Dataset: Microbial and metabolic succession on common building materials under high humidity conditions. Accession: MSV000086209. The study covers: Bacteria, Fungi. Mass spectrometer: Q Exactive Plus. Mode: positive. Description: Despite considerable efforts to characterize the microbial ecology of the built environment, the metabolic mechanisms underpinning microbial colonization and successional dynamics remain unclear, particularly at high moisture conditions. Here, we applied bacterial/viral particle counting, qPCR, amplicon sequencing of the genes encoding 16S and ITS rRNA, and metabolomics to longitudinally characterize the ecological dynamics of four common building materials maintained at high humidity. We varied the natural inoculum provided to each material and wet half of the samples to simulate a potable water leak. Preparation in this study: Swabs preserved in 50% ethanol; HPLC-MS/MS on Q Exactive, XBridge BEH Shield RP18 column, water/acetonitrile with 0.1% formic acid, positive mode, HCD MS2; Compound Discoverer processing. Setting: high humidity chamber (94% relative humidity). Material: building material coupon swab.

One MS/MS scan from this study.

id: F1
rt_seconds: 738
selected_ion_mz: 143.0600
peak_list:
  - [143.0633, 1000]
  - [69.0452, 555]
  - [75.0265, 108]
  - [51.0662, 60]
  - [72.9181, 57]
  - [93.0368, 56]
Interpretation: Low-mass fragments fit 69.0452 C3H5N2+. Ranked ion formulas (unconfirmed): C9H7N2+ (score 0.39, explains 42%). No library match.
